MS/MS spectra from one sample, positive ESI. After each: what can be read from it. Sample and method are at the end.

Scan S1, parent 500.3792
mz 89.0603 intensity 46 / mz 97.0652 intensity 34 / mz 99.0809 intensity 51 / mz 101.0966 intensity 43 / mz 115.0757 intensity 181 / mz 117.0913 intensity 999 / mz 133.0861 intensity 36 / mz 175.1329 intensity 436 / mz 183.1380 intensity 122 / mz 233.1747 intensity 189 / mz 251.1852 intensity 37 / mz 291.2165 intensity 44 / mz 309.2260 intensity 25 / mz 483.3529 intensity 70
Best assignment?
[M+NH4]+ of C24H50O9, probably PPG (8), CC(O)COC(C)COC(C)COC(C)COC(C)COC(C)COC(C)COC(C)CO. Likely class: Organooxygen compounds. (p = 0.76). Eluted at 7.9 min.
Peaks:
- 483.3529: C24H51O9+ (NH3 lost)
- 233.1747: C12H25O4+
- 183.1380: C11H19O2+
- 175.1329: C9H19O3+
- 117.0913: C6H13O2+
- 115.0757: C6H11O2+
- 101.0966: C6H13O+
- 99.0809: C6H11O+
- 89.0603: C4H9O2+ (piece *COC(C)CO)
Ranked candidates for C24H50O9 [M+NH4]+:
- PPG (8), CC(O)COC(C)COC(C)COC(C)COC(C)COC(C)COC(C)COC(C)CO (76%)
- OCCCOCCCOCCCOCCCOCCCOCCCOCCCOCCCO (5%)
- CC(O)COC(C)COC(C)COC(C)COCC(C)OCC(C)OCC(C)OCC(C)O (4%)
- not listed (15%)

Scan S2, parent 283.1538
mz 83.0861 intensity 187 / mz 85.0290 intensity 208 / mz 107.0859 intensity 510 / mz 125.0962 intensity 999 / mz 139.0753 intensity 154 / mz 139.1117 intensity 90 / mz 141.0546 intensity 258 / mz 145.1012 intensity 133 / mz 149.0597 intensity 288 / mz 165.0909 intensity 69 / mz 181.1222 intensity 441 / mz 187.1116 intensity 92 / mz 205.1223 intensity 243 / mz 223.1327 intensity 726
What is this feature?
Ion C15H23O5+, likely [M+H]+ of C15H22O5; structure open. (p = 0.89). Eluted at 7.9 min.
Peaks:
- 223.1327: C13H19O3+ (C2H4O2 lost)
- 205.1223: C13H17O2+ (C2H6O3 lost)
- 187.1116: C13H15O+ (C2H8O4 lost)
- 181.1222: C11H17O2+
- 165.0909: C10H13O2+
- 149.0597: C9H9O2+
- 145.1012: C11H13+
- 141.0546: C7H9O3+
- 139.1117: C9H15O+
- 139.0753: C8H11O2+
- 125.0962: C8H13O+
- 107.0859: C8H11+
- 85.0290: C4H5O2+
- 83.0861: C6H11+

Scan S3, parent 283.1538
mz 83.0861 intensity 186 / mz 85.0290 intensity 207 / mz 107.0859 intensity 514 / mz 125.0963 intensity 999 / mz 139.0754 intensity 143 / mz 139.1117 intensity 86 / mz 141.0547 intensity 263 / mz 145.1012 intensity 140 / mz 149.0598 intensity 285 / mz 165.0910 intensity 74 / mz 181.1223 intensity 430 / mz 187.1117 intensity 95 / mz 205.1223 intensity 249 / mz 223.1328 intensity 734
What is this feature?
Ion C15H23O5+, likely [M+H]+ of C15H22O5; structure open. (p = 0.89). Eluted at 8.0 min.
Peaks:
- 223.1328: C13H19O3+ (C2H4O2 lost)
- 205.1223: C13H17O2+ (C2H6O3 lost)
- 187.1117: C13H15O+ (C2H8O4 lost)
- 181.1223: C11H17O2+
- 165.0910: C10H13O2+
- 149.0598: C9H9O2+
- 145.1012: C11H13+
- 141.0547: C7H9O3+
- 139.1117: C9H15O+
- 139.0754: C8H11O2+
- 125.0963: C8H13O+
- 107.0859: C8H11+
- 85.0290: C4H5O2+
- 83.0861: C6H11+

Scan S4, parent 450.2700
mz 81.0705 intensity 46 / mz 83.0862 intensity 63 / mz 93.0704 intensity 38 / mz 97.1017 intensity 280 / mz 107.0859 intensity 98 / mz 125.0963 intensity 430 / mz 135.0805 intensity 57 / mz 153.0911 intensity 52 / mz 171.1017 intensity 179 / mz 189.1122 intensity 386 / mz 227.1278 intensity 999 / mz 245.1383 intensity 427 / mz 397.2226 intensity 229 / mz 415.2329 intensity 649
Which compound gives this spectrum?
Tentative composition C21H40NO9+. Eluted at 8.0 min.
Peaks:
- 415.2329: C21H35O8+ (H2O + NH3 lost)
- 397.2226: C21H33O7+ (2 H2O + NH3 lost)
- 245.1383: C12H21O5+
- 227.1278: C12H19O4+
- 189.1122: C9H17O4+
- 171.1017: C9H15O3+
- 153.0911: C9H13O2+
- 135.0805: C9H11O+
- 125.0963: C8H13O+
- 107.0859: C8H11+
- 97.1017: C7H13+
- 83.0862: C6H11+
- 81.0705: C6H9+

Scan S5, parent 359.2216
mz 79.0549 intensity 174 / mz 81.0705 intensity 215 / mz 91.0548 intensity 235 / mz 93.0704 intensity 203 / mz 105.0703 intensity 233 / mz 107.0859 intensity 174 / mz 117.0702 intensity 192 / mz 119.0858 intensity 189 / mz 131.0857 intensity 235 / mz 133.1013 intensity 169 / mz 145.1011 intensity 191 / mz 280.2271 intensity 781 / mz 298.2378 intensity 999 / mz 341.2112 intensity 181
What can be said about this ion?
Composition C22H31O4+; not identified further. (p = 1.00). Eluted at 8.1 min.
Peaks:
- 341.2112: C22H29O3+ (H2O lost)
- 145.1011: C11H13+
- 133.1013: C10H13+
- 131.0857: C10H11+
- 119.0858: C9H11+
- 117.0702: C9H9+
- 107.0859: C8H11+
- 105.0703: C8H9+
- 93.0704: C7H9+
- 91.0548: C7H7+
- 81.0705: C6H9+
- 79.0549: C6H7+

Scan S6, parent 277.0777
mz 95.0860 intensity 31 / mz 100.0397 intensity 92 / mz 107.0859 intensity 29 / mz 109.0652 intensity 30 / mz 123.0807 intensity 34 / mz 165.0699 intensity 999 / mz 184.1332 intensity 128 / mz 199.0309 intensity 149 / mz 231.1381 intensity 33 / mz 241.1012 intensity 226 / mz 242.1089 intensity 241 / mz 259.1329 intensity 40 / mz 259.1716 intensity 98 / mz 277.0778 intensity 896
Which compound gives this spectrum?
[M+H-H2O]+ of C19H15ClO; best candidate, uncertain: (2-Chlorophenyl)diphenylmethanol, OC(c1ccccc1)(c1ccccc1)c1ccccc1Cl. Likely class: Triphenyl compounds. (p = 0.65). Eluted at 8.1 min.
Peaks:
- 277.0778: C19H14Cl+ precursor
- 242.1089: C19H14+•
- 241.1012: C19H13+ (HCl lost)
- 199.0309: C13H8Cl+ (C6H6 lost)
- 165.0699: C13H9+
Ranked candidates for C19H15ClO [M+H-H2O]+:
- (2-Chlorophenyl)diphenylmethanol, OC(c1ccccc1)(c1ccccc1)c1ccccc1Cl (65%)
- (4-chlorophenyl)-diphenylmethanol, OC(c1ccccc1)(c1ccccc1)c1ccc(Cl)cc1 (3%)
- not listed (32%)

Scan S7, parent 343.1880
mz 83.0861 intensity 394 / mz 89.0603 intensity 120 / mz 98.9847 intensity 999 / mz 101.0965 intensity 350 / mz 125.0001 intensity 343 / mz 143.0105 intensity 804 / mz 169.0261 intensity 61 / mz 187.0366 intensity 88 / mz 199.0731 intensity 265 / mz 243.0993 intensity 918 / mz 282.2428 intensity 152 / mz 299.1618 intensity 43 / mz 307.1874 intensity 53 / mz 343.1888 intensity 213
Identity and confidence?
[M+H]+ of C14H31O7P; best candidate, uncertain: bis(2-butoxyethyl) 2-hydroxyethyl phosphate, CCCCOCCOP(=O)(OCCO)OCCOCCCC. Likely class: Organic phosphoric acids and derivatives. (p = 0.63). Eluted at 8.1 min.
Peaks:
- 343.1888: C14H32O7P+ precursor
- 299.1618: C12H28O6P+ (C2H4O lost)
- 243.0993: C8H20O6P+
- 199.0731: C6H16O5P+
- 187.0366: C4H12O6P+
- 169.0261: C4H10O5P+
- 143.0105: C2H8O5P+
- 125.0001: C2H6O4P+
- 101.0965: C6H13O+
- 98.9847: H4O4P+
- 89.0603: C4H9O2+
- 83.0861: C6H11+
Ranked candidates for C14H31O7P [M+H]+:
- bis(2-butoxyethyl) 2-hydroxyethyl phosphate, CCCCOCCOP(=O)(OCCO)OCCOCCCC (63%)
- CCCCOCCOCCOP(=O)(O)OCCOCCCC (in silico) (5%)
- not listed (32%)

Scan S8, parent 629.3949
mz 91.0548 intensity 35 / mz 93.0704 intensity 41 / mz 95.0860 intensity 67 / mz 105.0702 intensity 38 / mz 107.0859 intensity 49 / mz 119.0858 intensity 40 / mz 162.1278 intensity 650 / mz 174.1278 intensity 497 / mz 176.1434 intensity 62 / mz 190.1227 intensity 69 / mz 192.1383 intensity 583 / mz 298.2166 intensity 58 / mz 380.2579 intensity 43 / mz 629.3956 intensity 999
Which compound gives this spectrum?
Low-mass fragments fit 174.1278 C12H16N+, 162.1278 C11H16N+, 119.0858 C9H11+, 107.0859 C8H11+, 105.0702 C8H9+, 95.0860 C7H11+, 93.0704 C7H9+, 91.0548 C7H7+. Tentative formulas, best first: C39H53N2O5+ (94% of fragment height). Eluted at 8.1 min.

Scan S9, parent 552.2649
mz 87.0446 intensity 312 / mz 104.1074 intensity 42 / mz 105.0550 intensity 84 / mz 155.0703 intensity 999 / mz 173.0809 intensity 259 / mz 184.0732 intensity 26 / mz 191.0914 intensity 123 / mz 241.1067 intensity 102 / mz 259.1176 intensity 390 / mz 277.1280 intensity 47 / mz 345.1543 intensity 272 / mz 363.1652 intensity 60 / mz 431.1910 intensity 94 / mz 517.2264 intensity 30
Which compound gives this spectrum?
[M+NH4]+ of C24H38O13, probably CC(O)CC(=O)OC(C)CC(=O)OC(C)CC(=O)OC(C)CC(=O)OC(C)CC(=O)OC(C)CC(=O)O. Likely class: Carboxylic acids and derivatives. (p = 0.76). Eluted at 8.1 min.
Peaks:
- 431.1910: C20H31O10+
- 363.1652: C16H27O9+
- 345.1543: C16H25O8+
- 277.1280: C12H21O7+
- 259.1176: C12H19O6+
- 241.1067: C12H17O5+
- 191.0914: C8H15O5+
- 173.0809: C8H13O4+
- 155.0703: C8H11O3+
- 105.0550: C4H9O3+
- 87.0446: C4H7O2+
Ranked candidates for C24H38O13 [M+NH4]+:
- CC(O)CC(=O)OC(C)CC(=O)OC(C)CC(=O)OC(C)CC(=O)OC(C)CC(=O)OC(C)CC(=O)O (76%)
- not listed (24%)

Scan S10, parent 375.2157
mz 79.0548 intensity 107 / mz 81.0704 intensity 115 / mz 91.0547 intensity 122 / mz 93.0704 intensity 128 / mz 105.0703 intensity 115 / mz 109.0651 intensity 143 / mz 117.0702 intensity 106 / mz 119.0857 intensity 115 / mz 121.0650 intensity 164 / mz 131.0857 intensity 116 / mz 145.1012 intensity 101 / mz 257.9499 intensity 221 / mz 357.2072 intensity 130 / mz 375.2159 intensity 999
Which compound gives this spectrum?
Composition C22H31O5+; not identified further. (p = 0.99). Eluted at 8.1 min.
Peaks:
- 375.2159: C22H31O5+ precursor
- 357.2072: C22H29O4+ (H2O lost)
- 145.1012: C11H13+
- 131.0857: C10H11+
- 121.0650: C8H9O+
- 119.0857: C9H11+
- 117.0702: C9H9+
- 109.0651: C7H9O+
- 105.0703: C8H9+
- 93.0704: C7H9+
- 91.0547: C7H7+
- 81.0704: C6H9+
- 79.0548: C6H7+

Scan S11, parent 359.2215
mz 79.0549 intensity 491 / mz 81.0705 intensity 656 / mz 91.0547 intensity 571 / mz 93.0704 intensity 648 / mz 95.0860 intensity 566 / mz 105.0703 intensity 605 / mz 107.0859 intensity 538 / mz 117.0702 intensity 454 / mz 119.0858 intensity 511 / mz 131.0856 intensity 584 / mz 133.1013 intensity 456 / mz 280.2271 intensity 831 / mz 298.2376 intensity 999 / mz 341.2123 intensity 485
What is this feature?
Composition C22H31O4+; not identified further. (p = 1.00). Eluted at 8.2 min.
Peaks:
- 341.2123: C22H29O3+ (H2O lost)
- 133.1013: C10H13+
- 131.0856: C10H11+
- 119.0858: C9H11+
- 117.0702: C9H9+
- 107.0859: C8H11+
- 105.0703: C8H9+
- 95.0860: C7H11+
- 93.0704: C7H9+
- 91.0547: C7H7+
- 81.0705: C6H9+
- 79.0549: C6H7+

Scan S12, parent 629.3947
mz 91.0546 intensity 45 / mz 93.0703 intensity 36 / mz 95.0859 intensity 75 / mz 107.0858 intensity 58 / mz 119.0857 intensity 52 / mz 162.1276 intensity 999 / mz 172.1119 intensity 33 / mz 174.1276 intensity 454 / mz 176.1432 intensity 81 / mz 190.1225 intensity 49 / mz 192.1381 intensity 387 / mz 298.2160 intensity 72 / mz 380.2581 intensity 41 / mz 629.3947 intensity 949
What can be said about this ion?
Low-mass fragments fit 174.1276 C12H16N+, 162.1276 C11H16N+, 119.0857 C9H11+, 107.0858 C8H11+, 95.0859 C7H11+. Tentative formulas, best first: C39H53N2O5+ (95% of fragment height). Eluted at 8.2 min.

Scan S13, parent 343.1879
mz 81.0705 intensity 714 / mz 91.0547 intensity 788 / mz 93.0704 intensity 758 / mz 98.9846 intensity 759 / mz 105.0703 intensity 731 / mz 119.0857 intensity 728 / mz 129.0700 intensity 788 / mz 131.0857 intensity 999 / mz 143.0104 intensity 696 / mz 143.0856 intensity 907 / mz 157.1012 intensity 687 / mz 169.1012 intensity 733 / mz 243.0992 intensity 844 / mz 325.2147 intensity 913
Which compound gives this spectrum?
Tentatively bis(2-butoxyethyl) 2-hydroxyethyl phosphate, CCCCOCCOP(=O)(OCCO)OCCOCCCC or a related isomer (C14H31O7P, [M+H]+). This scan alone may not settle the call. (p = 0.50). Eluted at 8.3 min.
Peaks:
- 243.0992: C8H20O6P+
- 169.1012: C13H13+
- 157.1012: C12H13+
- 143.0856: C11H11+
- 143.0104: C2H8O5P+
- 131.0857: C10H11+
- 129.0700: C10H9+
- 119.0857: C9H11+
- 105.0703: C8H9+
- 98.9846: H4O4P+
- 93.0704: C7H9+
- 91.0547: C7H7+
- 81.0705: C6H9+
Ranked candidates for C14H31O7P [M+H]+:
- bis(2-butoxyethyl) 2-hydroxyethyl phosphate, CCCCOCCOP(=O)(OCCO)OCCOCCCC (16%)
- not listed (84%)

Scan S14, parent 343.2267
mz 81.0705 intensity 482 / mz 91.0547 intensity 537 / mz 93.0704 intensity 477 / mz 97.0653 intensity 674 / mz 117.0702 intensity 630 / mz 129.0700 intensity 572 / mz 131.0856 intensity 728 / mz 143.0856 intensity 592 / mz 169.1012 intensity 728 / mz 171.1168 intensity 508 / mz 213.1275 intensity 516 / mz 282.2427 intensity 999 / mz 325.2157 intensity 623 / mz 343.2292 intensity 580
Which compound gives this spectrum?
Composition C22H31O3+; not identified further. (p = 1.00). Eluted at 8.4 min.
Peaks:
- 343.2292: C22H31O3+ precursor
- 213.1275: C15H17O+
- 171.1168: C13H15+
- 169.1012: C13H13+
- 143.0856: C11H11+
- 131.0856: C10H11+
- 129.0700: C10H9+
- 117.0702: C9H9+
- 97.0653: C6H9O+
- 93.0704: C7H9+
- 91.0547: C7H7+
- 81.0705: C6H9+
Ranked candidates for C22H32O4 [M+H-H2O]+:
- Iloprost, CC#CCC(C)C(O)C=CC1C(O)CC2CC(=CCCCC(=O)O)CC21 (8%)
- not listed (92%)

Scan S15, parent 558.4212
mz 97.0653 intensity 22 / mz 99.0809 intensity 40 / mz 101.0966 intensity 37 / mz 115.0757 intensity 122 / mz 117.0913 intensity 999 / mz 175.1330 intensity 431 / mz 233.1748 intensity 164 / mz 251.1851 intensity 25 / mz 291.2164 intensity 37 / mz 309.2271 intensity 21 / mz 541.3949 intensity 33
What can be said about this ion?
[M+NH4]+ of C27H56O10; best candidate, uncertain: PPG (9), CC(O)COC(C)COC(C)COC(C)COC(C)COC(C)COC(C)COC(C)COC(C)CO. Likely class: Organooxygen compounds. (p = 0.67). Eluted at 8.4 min.
Peaks:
- 233.1748: C12H25O4+
- 175.1330: C9H19O3+
- 117.0913: C6H13O2+
- 115.0757: C6H11O2+
- 99.0809: C6H11O+
Ranked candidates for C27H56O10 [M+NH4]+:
- PPG (9), CC(O)COC(C)COC(C)COC(C)COC(C)COC(C)COC(C)COC(C)COC(C)CO (67%)
- not listed (33%)

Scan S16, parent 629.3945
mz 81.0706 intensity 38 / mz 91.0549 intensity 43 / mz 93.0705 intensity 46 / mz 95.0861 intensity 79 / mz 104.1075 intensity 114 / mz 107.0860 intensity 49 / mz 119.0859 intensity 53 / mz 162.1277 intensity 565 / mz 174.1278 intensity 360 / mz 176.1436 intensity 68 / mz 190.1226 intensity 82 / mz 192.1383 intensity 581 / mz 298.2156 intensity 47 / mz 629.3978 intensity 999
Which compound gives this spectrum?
Low-mass fragments fit 174.1278 C12H16N+, 162.1277 C11H16N+, 119.0859 C9H11+, 107.0860 C8H11+, 104.1075 C5H14NO+, 95.0861 C7H11+, 93.0705 C7H9+, 91.0549 C7H7+. Tentative formulas, best first: C39H53N2O5+ (87% of fragment height). Eluted at 8.4 min.

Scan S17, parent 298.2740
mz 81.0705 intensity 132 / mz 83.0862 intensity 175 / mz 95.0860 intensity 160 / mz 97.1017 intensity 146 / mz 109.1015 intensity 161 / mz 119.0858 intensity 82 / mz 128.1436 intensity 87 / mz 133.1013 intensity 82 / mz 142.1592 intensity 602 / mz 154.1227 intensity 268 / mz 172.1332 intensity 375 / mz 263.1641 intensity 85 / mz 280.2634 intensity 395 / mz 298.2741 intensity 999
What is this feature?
Tentatively 8-(3-octylaziridin-2-yl)octanoic acid, CCCCCCCCC1NC1CCCCCCCC(=O)O or a related isomer (C18H35NO2, [M+H]+). (p = 0.50). Eluted at 8.4 min.
Peaks:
- 298.2741: C18H36NO2+ precursor
- 280.2634: C18H34NO+ (H2O lost)
- 172.1332: C9H18NO2+
- 154.1227: C9H16NO+
- 142.1592: C9H20N+
- 133.1013: C10H13+
- 128.1436: C8H18N+
- 119.0858: C9H11+
- 109.1015: C8H13+
- 97.1017: C7H13+
- 95.0860: C7H11+
- 83.0862: C6H11+
- 81.0705: C6H9+
Ranked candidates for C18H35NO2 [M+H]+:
- 8-(3-octylaziridin-2-yl)octanoic acid, CCCCCCCCC1NC1CCCCCCCC(=O)O (34%)
- not listed (66%)

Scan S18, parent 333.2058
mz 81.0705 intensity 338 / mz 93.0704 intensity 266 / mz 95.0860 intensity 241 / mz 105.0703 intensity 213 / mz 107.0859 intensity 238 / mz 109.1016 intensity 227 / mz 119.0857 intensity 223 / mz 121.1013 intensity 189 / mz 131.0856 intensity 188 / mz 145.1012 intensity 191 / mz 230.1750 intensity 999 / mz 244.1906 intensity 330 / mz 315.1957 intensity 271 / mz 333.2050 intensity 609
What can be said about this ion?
Ion C20H29O4+, likely [M+H]+ of C20H28O4; structure open. (p = 0.84). Eluted at 8.4 min.
Peaks:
- 333.2050: C20H29O4+ precursor
- 315.1957: C20H27O3+ (H2O lost)
- 145.1012: C11H13+
- 131.0856: C10H11+
- 121.1013: C9H13+
- 119.0857: C9H11+
- 109.1016: C8H13+
- 107.0859: C8H11+
- 105.0703: C8H9+
- 95.0860: C7H11+
- 93.0704: C7H9+
- 81.0705: C6H9+

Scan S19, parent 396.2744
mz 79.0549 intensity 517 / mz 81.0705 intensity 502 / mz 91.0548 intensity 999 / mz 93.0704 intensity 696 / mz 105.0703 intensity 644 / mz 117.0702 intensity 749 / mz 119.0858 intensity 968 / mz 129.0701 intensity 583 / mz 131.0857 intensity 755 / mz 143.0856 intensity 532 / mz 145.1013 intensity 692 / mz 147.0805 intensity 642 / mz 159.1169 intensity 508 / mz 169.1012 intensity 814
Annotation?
Ion C22H38NO5+, likely [M+NH4]+ of C22H34O5; structure open. (p = 0.89). Eluted at 8.5 min.
Peaks:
- 169.1012: C13H13+
- 159.1169: C12H15+
- 147.0805: C10H11O+
- 145.1013: C11H13+
- 143.0856: C11H11+
- 131.0857: C10H11+
- 129.0701: C10H9+
- 119.0858: C9H11+
- 117.0702: C9H9+
- 105.0703: C8H9+
- 93.0704: C7H9+
- 91.0548: C7H7+
- 81.0705: C6H9+
- 79.0549: C6H7+

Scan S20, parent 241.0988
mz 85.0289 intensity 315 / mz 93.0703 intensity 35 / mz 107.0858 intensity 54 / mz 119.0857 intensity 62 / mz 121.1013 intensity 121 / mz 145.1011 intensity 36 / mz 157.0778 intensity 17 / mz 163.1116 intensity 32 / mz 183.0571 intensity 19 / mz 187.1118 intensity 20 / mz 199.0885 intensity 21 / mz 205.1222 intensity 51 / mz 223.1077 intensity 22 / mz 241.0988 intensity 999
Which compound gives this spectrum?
Tentative formulas, best first: C12H18O3P+ (83% of fragment height); C13H18ClO2+ (93% of fragment height). Under C12H18O3P+: peaks explained: 145.1011 C11H13+, 121.1013 C9H13+, 119.0857 C9H11+, 107.0858 C8H11+, 93.0703 C7H9+. Eluted at 8.6 min.

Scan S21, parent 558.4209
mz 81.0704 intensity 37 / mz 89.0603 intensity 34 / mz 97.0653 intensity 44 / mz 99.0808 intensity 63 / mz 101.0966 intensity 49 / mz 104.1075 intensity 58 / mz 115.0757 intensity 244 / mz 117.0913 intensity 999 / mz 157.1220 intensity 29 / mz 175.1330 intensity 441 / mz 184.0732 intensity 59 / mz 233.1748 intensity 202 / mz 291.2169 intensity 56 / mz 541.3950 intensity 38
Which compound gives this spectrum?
[M+NH4]+ of C27H56O10; best candidate, uncertain: PPG (9), CC(O)COC(C)COC(C)COC(C)COC(C)COC(C)COC(C)COC(C)COC(C)CO. Likely class: Organooxygen compounds. (p = 0.66). Eluted at 8.6 min.
Peaks:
- 291.2169: C15H31O5+
- 233.1748: C12H25O4+
- 175.1330: C9H19O3+
- 117.0913: C6H13O2+
- 115.0757: C6H11O2+
- 101.0966: C6H13O+
- 99.0808: C6H11O+
- 97.0653: C6H9O+
Ranked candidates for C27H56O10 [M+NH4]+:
- PPG (9), CC(O)COC(C)COC(C)COC(C)COC(C)COC(C)COC(C)COC(C)COC(C)CO (66%)
- not listed (34%)

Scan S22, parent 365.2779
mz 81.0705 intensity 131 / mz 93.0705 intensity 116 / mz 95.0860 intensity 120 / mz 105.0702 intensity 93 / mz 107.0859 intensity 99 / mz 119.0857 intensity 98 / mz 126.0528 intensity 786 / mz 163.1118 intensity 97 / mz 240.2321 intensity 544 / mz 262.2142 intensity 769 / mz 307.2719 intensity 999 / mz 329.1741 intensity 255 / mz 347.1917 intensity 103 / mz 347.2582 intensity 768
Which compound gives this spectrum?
Low-mass fragments fit 163.1118 C11H15O+, 119.0857 C9H11+, 107.0859 C8H11+, 105.0702 C8H9+, 95.0860 C7H11+, 93.0705 C7H9+. Eluted at 8.6 min.

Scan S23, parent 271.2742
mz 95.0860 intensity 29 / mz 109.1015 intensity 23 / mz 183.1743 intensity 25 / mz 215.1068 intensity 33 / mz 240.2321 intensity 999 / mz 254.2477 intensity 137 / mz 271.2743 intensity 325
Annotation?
Tentatively N-[3-(methylamino)propyl]dodecanamide, CCCCCCCCCCCC(=O)NCCCNC or a related isomer (C16H34N2O, [M+H]+). (p = 0.67). Eluted at 8.7 min.
Peaks:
- 271.2743: C16H35N2O+ precursor
- 254.2477: C16H32NO+ (NH3 lost)
- 240.2321: C15H30NO+ (CH5N lost)
Ranked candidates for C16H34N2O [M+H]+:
- N-[3-(methylamino)propyl]dodecanamide, CCCCCCCCCCCC(=O)NCCCNC (67%)
- not listed (33%)

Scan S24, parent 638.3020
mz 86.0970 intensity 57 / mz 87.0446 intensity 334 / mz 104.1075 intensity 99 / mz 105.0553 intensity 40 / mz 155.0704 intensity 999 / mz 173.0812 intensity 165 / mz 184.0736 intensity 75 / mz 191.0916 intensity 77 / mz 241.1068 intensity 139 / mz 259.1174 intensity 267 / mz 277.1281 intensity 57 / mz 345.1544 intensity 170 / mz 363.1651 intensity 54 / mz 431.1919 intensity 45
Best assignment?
[M+NH4]+ of C28H44O15, probably CC(O)CC(=O)OC(C)CC(=O)OC(C)CC(=O)OC(C)CC(=O)OC(C)CC(=O)OC(C)CC(=O)OC(C)CC(=O)O. Likely class: Carboxylic acids and derivatives. (p = 0.73). Eluted at 8.7 min.
Peaks:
- 431.1919: C20H31O10+
- 363.1651: C16H27O9+
- 345.1544: C16H25O8+
- 277.1281: C12H21O7+
- 259.1174: C12H19O6+
- 241.1068: C12H17O5+
- 191.0916: C8H15O5+
- 173.0812: C8H13O4+
- 155.0704: C8H11O3+
- 87.0446: C4H7O2+
Ranked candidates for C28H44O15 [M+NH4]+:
- CC(O)CC(=O)OC(C)CC(=O)OC(C)CC(=O)OC(C)CC(=O)OC(C)CC(=O)OC(C)CC(=O)OC(C)CC(=O)O (73%)
- not listed (27%)

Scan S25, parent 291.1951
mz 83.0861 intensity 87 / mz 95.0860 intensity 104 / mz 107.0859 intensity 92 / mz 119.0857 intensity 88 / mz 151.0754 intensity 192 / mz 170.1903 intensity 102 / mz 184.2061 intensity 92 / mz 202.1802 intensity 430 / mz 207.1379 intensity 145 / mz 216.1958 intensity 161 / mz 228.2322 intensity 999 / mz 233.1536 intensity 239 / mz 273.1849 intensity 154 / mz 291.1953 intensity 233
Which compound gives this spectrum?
Tentative composition C18H27O3+. Some main peaks are unassigned, so the spectrum may be mixed. Eluted at 8.7 min.

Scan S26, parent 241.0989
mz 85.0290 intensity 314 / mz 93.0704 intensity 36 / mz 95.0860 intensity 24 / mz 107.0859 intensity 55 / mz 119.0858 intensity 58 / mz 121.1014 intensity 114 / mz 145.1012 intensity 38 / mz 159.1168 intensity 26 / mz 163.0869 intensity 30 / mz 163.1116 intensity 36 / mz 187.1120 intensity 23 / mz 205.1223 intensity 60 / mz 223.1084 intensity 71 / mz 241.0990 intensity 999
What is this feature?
Tentative formulas, best first: C12H18O3P+ (69% of fragment height); C13H18ClO2+ (79% of fragment height). Under C12H18O3P+: peaks explained: 159.1168 C12H15+, 145.1012 C11H13+, 121.1014 C9H13+, 119.0858 C9H11+, 107.0859 C8H11+, 95.0860 C7H11+, 93.0704 C7H9+. Eluted at 8.8 min.

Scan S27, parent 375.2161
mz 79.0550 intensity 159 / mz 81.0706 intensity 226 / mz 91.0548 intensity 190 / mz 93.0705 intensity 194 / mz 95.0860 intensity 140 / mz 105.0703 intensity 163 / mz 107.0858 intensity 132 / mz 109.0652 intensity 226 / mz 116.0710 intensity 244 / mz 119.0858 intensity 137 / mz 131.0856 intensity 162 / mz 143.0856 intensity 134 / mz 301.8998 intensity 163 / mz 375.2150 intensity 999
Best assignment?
Composition C22H31O5+; not identified further. (p = 0.99). Eluted at 8.8 min.
Peaks:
- 375.2150: C22H31O5+ precursor
- 143.0856: C11H11+
- 131.0856: C10H11+
- 119.0858: C9H11+
- 109.0652: C7H9O+
- 107.0858: C8H11+
- 105.0703: C8H9+
- 95.0860: C7H11+
- 93.0705: C7H9+
- 91.0548: C7H7+
- 81.0706: C6H9+
- 79.0550: C6H7+

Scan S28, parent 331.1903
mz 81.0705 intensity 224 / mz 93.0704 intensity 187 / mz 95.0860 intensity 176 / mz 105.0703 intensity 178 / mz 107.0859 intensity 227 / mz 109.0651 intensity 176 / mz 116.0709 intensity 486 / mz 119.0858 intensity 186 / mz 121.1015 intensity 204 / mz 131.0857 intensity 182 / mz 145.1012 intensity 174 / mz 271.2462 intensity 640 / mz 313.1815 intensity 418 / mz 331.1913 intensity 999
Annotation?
Composition C20H27O4+; not identified further. (p = 0.99). Eluted at 8.9 min.
Peaks:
- 331.1913: C20H27O4+ precursor
- 145.1012: C11H13+
- 131.0857: C10H11+
- 121.1015: C9H13+
- 119.0858: C9H11+
- 109.0651: C7H9O+
- 107.0859: C8H11+
- 105.0703: C8H9+
- 95.0860: C7H11+
- 93.0704: C7H9+
- 81.0705: C6H9+

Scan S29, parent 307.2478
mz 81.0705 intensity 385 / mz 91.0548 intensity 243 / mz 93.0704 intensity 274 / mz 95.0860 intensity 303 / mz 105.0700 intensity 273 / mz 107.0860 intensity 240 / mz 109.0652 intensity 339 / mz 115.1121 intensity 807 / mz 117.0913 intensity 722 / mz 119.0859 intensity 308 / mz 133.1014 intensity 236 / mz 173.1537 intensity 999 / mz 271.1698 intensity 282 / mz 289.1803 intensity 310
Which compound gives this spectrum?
Ion C16H35O5+, likely [M+H]+ of C16H34O5; structure open. (p = 0.88). Eluted at 9.0 min.
Peaks:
- 173.1537: C10H21O2+
- 133.1014: C10H13+
- 119.0859: C9H11+
- 117.0913: C6H13O2+
- 115.1121: C7H15O+
- 109.0652: C7H9O+
- 107.0860: C8H11+
- 105.0700: C8H9+
- 95.0860: C7H11+
- 93.0704: C7H9+
- 91.0548: C7H7+
- 81.0705: C6H9+
Ranked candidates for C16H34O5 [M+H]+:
- CCCCOCC(C)OCC(C)OCC(C)OCC(C)O (10%)
- 2-[2-[2-(2-butoxypropoxy)propoxy]propoxy]propan-1-ol, CCCCOC(C)COC(C)COC(C)COC(C)CO (4%)
- not listed (86%)

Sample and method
Species named by the depositors: Lingulodinium
MS platform: Q Exactive
This injection: setting: coastal pier, red tide bloom; method: positive mode; material: seawater dissolved organic matter (PPL extracted)
Study: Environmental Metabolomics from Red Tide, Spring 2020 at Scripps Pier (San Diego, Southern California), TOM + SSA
